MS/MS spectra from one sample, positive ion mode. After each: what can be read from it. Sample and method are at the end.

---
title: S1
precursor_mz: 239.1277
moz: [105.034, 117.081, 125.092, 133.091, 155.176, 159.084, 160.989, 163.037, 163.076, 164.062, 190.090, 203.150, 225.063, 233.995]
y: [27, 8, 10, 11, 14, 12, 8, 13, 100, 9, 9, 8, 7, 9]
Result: Assigned ions: 163.076 C10H11O2+, 105.034 C7H5O+. Tentative composition C13H19O4+. Eluted at 213 s.

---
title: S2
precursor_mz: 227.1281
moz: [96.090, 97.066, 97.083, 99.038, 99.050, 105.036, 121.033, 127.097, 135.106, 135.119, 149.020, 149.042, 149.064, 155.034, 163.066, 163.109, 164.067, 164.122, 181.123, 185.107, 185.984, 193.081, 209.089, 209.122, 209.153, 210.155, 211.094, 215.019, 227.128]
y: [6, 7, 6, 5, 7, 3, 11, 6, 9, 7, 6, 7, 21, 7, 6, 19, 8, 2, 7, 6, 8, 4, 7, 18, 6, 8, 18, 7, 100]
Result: Mass differences fit CH2O2 to 181.123. Ion formula C12H19O4+; adduct and structure open. This scan alone may not settle the call. Eluted at 222 s.

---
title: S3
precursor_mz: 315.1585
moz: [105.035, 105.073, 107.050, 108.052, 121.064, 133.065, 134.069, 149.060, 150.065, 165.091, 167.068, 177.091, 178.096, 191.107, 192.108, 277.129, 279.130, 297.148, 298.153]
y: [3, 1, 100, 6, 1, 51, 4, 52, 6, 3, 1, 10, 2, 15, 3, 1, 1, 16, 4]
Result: Mass differences fit H2O to 297.148. Main product ions: 149.060 C9H9O2+, 107.050 C7H7O+. [M+H]+ of C19H22O4; probably Platyphyllonol, O=C(CCc1ccc(O)cc1)CC(O)CCc1ccc(O)cc1 or a near isomer. Class: Diarylheptanoids. Eluted at 221 s.
Chance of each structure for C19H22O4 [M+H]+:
- Platyphyllonol, O=C(CCc1ccc(O)cc1)CC(O)CCc1ccc(O)cc1, p=0.18
- not listed, p=0.82

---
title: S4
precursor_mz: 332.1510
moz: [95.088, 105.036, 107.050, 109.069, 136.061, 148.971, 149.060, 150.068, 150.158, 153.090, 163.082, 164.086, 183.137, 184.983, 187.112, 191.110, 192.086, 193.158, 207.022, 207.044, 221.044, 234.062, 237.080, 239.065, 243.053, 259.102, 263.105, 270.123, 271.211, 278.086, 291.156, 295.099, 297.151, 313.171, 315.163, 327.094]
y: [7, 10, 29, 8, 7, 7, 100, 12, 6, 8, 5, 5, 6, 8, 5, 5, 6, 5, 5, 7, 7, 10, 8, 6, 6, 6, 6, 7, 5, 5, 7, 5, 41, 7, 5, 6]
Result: Ion formula C18H22NO5+; adduct and structure open. This scan alone may not settle the call. Eluted at 222 s.
Chance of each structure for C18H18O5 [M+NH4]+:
- Diethylene glycol dibenzoate, O=C(OCCOCCOC(=O)c1ccccc1)c1ccccc1, p=0.30
- not listed, p=0.70

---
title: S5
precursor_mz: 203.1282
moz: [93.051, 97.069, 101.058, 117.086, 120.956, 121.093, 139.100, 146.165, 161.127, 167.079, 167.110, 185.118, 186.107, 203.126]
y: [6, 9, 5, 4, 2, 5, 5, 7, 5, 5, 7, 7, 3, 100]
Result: Mass differences fit H2O to 185.118. Ion formula C10H19O4+; adduct and structure open. This scan alone may not settle the call. Eluted at 211 s.

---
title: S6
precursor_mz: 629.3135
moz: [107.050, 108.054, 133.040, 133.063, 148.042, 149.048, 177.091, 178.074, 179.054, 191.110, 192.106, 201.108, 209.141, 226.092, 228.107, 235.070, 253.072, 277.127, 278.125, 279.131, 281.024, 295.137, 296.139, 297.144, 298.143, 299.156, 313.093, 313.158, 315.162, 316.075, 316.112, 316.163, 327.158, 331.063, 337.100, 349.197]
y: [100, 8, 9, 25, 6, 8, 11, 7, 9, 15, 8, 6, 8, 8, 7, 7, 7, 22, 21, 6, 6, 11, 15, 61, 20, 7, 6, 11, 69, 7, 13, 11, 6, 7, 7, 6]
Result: Tentative composition C38H45O8+. Another ion of the same compound would help confirm this. Eluted at 222 s.

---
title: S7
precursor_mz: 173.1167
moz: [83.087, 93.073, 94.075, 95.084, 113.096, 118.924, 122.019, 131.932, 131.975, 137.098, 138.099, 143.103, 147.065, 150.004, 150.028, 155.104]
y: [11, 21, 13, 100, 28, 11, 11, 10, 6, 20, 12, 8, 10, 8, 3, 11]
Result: Mass differences fit C2H4O2 to 113.096. Fragments: 137.098 C9H13O+, 113.096 C7H13O+, 95.084 C7H11+, 83.087 C6H11+. C9H17O3+; most likely C9H16O3 as [M+H]+. No structure assigned. Eluted at 215 s.

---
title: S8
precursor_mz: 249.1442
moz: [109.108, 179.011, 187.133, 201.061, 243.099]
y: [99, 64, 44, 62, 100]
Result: Tentative composition C13H22NaO3+. Another ion of the same compound would help confirm this. Eluted at 213 s.

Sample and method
Species: Homo sapiens
MS platform: maXis
Sample metadata: treatment: decomposition of donor body outdoors; extract: 80% methanol; method: reverse phase C18, positive ESI, maXis II; material: skin swab; clinical group: deceased
Title: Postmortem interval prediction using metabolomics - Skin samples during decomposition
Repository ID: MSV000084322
